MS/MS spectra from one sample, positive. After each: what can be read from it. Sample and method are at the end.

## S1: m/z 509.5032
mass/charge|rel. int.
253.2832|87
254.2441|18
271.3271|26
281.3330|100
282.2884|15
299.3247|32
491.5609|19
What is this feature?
The ion is C32H65N2O2+. A better scan would help confirm this. Much of the strong signal is not assigned to this ion. RT = 3248 s

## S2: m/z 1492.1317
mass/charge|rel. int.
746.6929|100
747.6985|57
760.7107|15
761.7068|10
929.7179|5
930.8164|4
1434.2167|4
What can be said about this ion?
Tentative composition C82H161N2O16P2+. This ion alone may not settle the call. Much of the strong signal is not assigned to this ion. RT = 3248 s

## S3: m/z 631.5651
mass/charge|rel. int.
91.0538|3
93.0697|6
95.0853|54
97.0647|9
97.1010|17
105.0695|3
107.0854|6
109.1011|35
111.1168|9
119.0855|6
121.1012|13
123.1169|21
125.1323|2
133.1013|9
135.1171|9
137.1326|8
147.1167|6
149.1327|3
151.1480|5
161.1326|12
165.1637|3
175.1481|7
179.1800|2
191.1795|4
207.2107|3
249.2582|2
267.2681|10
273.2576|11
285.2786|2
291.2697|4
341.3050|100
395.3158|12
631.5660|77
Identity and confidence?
C41H75O4+; most likely C41H76O5 as [M+H-H2O]+. No structure assigned. RT = 3253 s.
Peak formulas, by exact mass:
93.0697 C7H9+
95.0853 C7H11+
97.0647 C6H9O+
97.1010 C7H13+
107.0854 C8H11+
109.1011 C8H13+
111.1168 C8H15+
119.0855 C9H11+
121.1012 C9H13+
123.1169 C9H15+
133.1013 C10H13+
135.1171 C10H15+
137.1326 C10H17+
147.1167 C11H15+
151.1480 C11H19+
161.1326 C12H17+
175.1481 C13H19+
267.2681 C18H35O+
273.2576 C20H33+
341.3050 C21H41O3+
395.3158 C24H43O4+
631.5660 C41H75O4+ (precursor)

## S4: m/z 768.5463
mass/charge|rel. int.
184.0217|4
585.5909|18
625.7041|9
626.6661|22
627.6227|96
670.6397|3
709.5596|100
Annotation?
Tentative composition C43H77NO8P+. The selected precursor is its M+2 isotope peak. RT = 3254 s

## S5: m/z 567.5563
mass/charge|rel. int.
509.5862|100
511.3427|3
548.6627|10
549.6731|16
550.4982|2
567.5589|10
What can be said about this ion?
Likely inorganic or metal-containing ion. RT = 3255 s

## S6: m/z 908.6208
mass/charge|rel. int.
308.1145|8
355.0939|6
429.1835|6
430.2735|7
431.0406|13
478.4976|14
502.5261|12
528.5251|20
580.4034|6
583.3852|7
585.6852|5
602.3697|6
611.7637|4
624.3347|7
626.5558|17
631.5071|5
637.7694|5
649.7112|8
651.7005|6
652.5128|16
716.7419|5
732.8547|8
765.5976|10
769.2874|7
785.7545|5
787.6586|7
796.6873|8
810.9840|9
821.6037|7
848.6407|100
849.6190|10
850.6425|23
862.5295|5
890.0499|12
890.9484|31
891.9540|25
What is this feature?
Tentative composition C47H91NO13P+. RT = 3260 s.
Peak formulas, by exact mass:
355.0939 C16H20O7P+
430.2735 C29H36NO2+
478.4976 C32H64NO+
580.4034 C29H58NO10+
583.3852 C32H55O9+
631.5071 C36H72O6P+
651.7005 C44H91O2+
652.5128 C38H70NO7+
765.5976 C42H86O9P+
849.6190 C46H90O11P+ (CHNO2 lost)

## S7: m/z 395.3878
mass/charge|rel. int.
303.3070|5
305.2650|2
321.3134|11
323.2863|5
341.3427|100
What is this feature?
Tentative composition C26H51O2+. A better scan would help confirm this. RT = 3263 s.
Peak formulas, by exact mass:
341.3427 C22H45O2+ (C4H6 lost)

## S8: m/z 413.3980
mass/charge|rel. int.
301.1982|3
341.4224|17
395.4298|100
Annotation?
Tentative composition C26H53O3+. A better scan would help confirm this. Much of the strong signal is not assigned to this ion. RT = 3267 s

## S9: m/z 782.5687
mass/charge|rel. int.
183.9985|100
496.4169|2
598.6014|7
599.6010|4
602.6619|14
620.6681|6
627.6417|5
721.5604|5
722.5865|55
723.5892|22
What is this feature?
Tentative composition C44H81NO8P+. A better scan would help confirm this. RT = 3268 s

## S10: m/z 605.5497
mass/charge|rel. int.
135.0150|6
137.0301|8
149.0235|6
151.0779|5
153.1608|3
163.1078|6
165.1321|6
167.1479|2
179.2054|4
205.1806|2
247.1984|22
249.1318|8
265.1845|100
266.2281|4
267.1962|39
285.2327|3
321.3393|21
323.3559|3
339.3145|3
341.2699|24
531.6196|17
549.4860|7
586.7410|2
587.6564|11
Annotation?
The ion is C39H73O4+. A better scan would help confirm this. RT = 3272 s

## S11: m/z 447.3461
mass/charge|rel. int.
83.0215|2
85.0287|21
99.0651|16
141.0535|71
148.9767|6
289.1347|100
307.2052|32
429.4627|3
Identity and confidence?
Tentative composition C28H47O4+. A better scan would help confirm this. Much of the strong signal is not assigned to this ion. RT = 3273 s

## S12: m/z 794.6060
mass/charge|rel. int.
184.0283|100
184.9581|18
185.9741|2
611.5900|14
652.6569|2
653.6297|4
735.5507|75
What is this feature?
The ion is C46H85NO7P+. A better scan would help confirm this. RT = 3275 s.
Peak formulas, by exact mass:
184.0283 C8H9O3P+•

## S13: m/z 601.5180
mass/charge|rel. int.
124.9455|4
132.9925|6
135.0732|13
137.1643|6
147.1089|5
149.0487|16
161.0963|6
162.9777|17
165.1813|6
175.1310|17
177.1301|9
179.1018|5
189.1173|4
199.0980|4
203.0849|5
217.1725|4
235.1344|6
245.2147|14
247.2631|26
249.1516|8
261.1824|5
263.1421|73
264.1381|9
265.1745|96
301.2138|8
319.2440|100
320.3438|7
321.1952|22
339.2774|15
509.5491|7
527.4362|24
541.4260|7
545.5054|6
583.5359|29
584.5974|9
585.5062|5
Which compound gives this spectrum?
Tentative composition C39H69O4+. A better scan would help confirm this. RT = 3276 s

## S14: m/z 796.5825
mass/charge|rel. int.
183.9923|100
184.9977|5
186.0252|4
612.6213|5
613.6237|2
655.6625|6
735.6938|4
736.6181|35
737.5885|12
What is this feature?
Tentative composition C45H83NO8P+. A better scan would help confirm this. RT = 3285 s.
Peak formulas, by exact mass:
183.9923 C7H5O4P+•

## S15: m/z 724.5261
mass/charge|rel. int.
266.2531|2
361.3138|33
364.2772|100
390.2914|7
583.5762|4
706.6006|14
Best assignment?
Tentative composition C41H75NO7P+. A better scan would help confirm this. RT = 3296 s

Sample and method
Organism: Homo sapiens
Instrument: LTQ Orbitrap Velos
Material: Calu-3 2B4 cells
Method: lipidomics, positive mode
Time: 7 hours
Treatment: MERS-CoV delta35 mutant infection
Dataset: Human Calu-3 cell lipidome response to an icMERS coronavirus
